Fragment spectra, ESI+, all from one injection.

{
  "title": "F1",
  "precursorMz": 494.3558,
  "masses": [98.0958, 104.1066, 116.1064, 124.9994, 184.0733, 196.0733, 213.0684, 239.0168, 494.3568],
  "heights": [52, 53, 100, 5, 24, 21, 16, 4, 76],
  "ion": ["C6H12N+", "C5H14NO+", "C6H14NO+", "C2H6O4P+", "C5H15NO4P+", "C6H15NO4P+", "", "", "C25H53NO6P+ precursor"]
}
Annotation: Best ion formula, uncertain: C25H53NO6P+. Likely class: Glycerophospholipids. Eluted at 13.0 min.

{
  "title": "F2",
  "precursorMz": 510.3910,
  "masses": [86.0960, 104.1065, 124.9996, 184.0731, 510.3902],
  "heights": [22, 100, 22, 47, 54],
  "ion": ["C5H12N+", "C5H14NO+", "C2H6O4P+", "C5H15NO4P+", "C26H57NO6P+ precursor"]
}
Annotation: Probably LPC O-18:0, C26H56NO6P, as [M+H]+. Eluted at 14.5 min.

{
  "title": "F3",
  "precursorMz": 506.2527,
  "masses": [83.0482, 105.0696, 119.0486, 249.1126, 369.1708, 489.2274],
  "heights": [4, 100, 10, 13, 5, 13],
  "ion": ["C5H7O+", "C8H9+", "C8H7O+", "C14H17O4+", "", "C30H33O6+ loss of NH3"]
}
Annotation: Ion C30H36NO6+, likely [M+NH4]+ of C30H32O6; structure open. Eluted at 15.3 min.
Possible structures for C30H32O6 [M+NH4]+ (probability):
  Cc1ccc(C2OCC(C3OC(c4ccc(C)cc4)OC4COC(c5ccc(C)cc5)OC43)O2)cc1: 11%
  not listed: 89%

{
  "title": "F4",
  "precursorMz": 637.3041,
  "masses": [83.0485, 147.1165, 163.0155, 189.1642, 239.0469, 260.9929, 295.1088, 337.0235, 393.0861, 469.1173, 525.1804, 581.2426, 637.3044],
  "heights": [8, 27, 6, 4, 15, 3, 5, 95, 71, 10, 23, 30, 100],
  "ion": ["C5H7O+", "C11H15+", "C5H8O4P+", "C14H21+", "", "", "", "", "C15H23O8P2+", "C21H27O8P2+", "C25H35O8P2+", "C29H43O8P2+ loss of C4H8", "C33H51O8P2+ precursor"]
}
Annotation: Tentatively CC(C)(C)c1ccc(OP2(=O)OCC3(CO2)COP(=O)(Oc2ccc(C(C)(C)C)cc2C(C)(C)C)OC3)c(C(C)(C)C)c1 (C33H50O8P2, [M+H]+). Eluted at 16.8 min.
Possible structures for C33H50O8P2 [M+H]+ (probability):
  CC(C)(C)c1ccc(OP2(=O)OCC3(CO2)COP(=O)(Oc2ccc(C(C)(C)C)cc2C(C)(C)C)OC3)c(C(C)(C)C)c1: 63%
  not listed: 37%

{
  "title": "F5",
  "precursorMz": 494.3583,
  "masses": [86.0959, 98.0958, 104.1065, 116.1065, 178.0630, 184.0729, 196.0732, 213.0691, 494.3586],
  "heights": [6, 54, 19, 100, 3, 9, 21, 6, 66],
  "ion": ["C5H12N+", "C6H12N+", "C5H14NO+", "C6H14NO+", "", "C5H15NO4P+", "C6H15NO4P+", "", "C25H53NO6P+ precursor"]
}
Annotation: Best ion formula, uncertain: C25H53NO6P+. Likely class: Glycerophospholipids. Eluted at 13.0 min.

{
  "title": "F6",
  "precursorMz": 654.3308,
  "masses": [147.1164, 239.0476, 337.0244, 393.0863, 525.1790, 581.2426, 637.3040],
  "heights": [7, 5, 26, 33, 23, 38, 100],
  "ion": ["C11H15+", "", "", "C15H23O8P2+", "C25H35O8P2+", "C29H43O8P2+ loss of C4H11N", "C33H51O8P2+ loss of NH3"]
}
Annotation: Tentatively CC(C)(C)c1ccc(OP2(=O)OCC3(CO2)COP(=O)(Oc2ccc(C(C)(C)C)cc2C(C)(C)C)OC3)c(C(C)(C)C)c1 (C33H50O8P2, [M+NH4]+). Eluted at 16.8 min.
Possible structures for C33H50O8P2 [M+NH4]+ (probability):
  CC(C)(C)c1ccc(OP2(=O)OCC3(CO2)COP(=O)(Oc2ccc(C(C)(C)C)cc2C(C)(C)C)OC3)c(C(C)(C)C)c1: 62%
  not listed: 38%

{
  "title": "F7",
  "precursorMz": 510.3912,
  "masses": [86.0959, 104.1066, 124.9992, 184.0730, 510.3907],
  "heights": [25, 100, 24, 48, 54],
  "ion": ["C5H12N+", "C5H14NO+", "C2H6O4P+", "C5H15NO4P+", "C26H57NO6P+ precursor"]
}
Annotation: Probably LPC O-18:0, C26H56NO6P, as [M+H]+. Eluted at 14.6 min.

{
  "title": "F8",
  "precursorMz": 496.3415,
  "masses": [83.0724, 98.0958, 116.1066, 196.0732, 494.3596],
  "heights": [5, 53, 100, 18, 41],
  "ion": ["", "C6H12N+", "C6H14NO+", "C6H15NO4P+", ""]
}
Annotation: Best ion formula, uncertain: C24H51NO7P+. Likely class: Glycerophospholipids. A better scan would help confirm this. Eluted at 13.1 min.

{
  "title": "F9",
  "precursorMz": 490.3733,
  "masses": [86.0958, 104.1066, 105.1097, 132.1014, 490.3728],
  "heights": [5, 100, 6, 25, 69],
  "ion": ["C5H12N+", "C5H14NO+", "", "C6H14NO2+", "C26H52NO7+ precursor"]
}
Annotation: Likely LDGCC 16:0, CCCCCCCCCCCCCCCC(=O)OCC(O)COC(OCC[N+](C)(C)C)C(=O)[O-] or a close isomer (C26H51NO7, [M+H]+). Eluted at 13.3 min.
Possible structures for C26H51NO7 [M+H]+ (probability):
  LDGCC 16:0, CCCCCCCCCCCCCCCC(=O)OCC(O)COC(OCC[N+](C)(C)C)C(=O)[O-]: 84%
  not listed: 16%

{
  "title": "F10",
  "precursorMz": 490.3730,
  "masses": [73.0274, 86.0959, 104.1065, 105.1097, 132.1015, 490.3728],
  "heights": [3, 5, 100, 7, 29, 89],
  "ion": ["", "C5H12N+", "C5H14NO+", "", "C6H14NO2+", "C26H52NO7+ precursor"]
}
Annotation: Likely LDGCC 16:0, CCCCCCCCCCCCCCCC(=O)OCC(O)COC(OCC[N+](C)(C)C)C(=O)[O-] or a close isomer (C26H51NO7, [M+H]+). Eluted at 13.3 min.
Possible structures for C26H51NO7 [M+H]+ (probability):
  LDGCC 16:0, CCCCCCCCCCCCCCCC(=O)OCC(O)COC(OCC[N+](C)(C)C)C(=O)[O-]: 84%
  not listed: 16%

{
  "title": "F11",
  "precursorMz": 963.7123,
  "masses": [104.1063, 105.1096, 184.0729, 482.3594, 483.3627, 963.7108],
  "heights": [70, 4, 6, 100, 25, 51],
  "ion": ["C5H14NO+", "", "C5H15NO4P+", "", "", "C48H105N2O12P2+ precursor"]
}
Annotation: Best ion formula, uncertain: C48H105N2O12P2+. Likely class: Glycerophospholipids. Eluted at 13.0 min.

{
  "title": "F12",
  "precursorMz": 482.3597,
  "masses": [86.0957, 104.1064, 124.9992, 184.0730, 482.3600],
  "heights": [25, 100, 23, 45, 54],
  "ion": ["C5H12N+", "C5H14NO+", "C2H6O4P+", "C5H15NO4P+", "C24H53NO6P+ precursor"]
}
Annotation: Probably LPC O-16:0, C24H52NO6P, as [M+H]+. Eluted at 13.3 min.

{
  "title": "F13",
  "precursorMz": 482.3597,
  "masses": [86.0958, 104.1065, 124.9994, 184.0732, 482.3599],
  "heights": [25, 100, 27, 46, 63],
  "ion": ["C5H12N+", "C5H14NO+", "C2H6O4P+", "C5H15NO4P+", "C24H53NO6P+ precursor"]
}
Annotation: Probably LPC O-16:0, C24H52NO6P, as [M+H]+. Eluted at 13.2 min.

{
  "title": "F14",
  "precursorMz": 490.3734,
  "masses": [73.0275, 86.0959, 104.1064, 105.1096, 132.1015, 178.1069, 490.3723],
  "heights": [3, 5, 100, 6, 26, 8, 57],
  "ion": ["", "C5H12N+", "C5H14NO+", "", "C6H14NO2+", "C7H16NO4+", "C26H52NO7+ precursor"]
}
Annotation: Likely LDGCC 16:0, CCCCCCCCCCCCCCCC(=O)OCC(O)COC(OCC[N+](C)(C)C)C(=O)[O-] or a close isomer (C26H51NO7, [M+H]+). Eluted at 13.1 min.
Possible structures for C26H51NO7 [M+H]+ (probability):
  LDGCC 16:0, CCCCCCCCCCCCCCCC(=O)OCC(O)COC(OCC[N+](C)(C)C)C(=O)[O-]: 83%
  not listed: 17%

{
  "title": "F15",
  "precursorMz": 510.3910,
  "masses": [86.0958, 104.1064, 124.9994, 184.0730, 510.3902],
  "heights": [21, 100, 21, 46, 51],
  "ion": ["C5H12N+", "C5H14NO+", "C2H6O4P+", "C5H15NO4P+", "C26H57NO6P+ precursor"]
}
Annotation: Probably LPC O-18:0, C26H56NO6P, as [M+H]+. Eluted at 14.5 min.

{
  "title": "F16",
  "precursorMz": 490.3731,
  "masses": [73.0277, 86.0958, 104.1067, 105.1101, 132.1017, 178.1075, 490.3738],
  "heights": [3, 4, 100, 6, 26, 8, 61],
  "ion": ["", "C5H12N+", "C5H14NO+", "", "C6H14NO2+", "C7H16NO4+", "C26H52NO7+ precursor"]
}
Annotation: Likely LDGCC 16:0, CCCCCCCCCCCCCCCC(=O)OCC(O)COC(OCC[N+](C)(C)C)C(=O)[O-] or a close isomer (C26H51NO7, [M+H]+). Eluted at 13.1 min.
Possible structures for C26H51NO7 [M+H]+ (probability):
  LDGCC 16:0, CCCCCCCCCCCCCCCC(=O)OCC(O)COC(OCC[N+](C)(C)C)C(=O)[O-]: 83%
  not listed: 17%

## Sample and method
Organism or sample type: Montastraea cavernosa
Acquired on: impact II
Preparation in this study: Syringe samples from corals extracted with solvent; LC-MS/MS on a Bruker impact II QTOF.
Material: coral syringe sample
Dataset: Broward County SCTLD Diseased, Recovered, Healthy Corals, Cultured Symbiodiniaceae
Tags: Stony Coral Tissue Loss Disease, Montastraea cavernosa, Cultured Symbiodiniaceae, Field Corals, Corals, Broward County
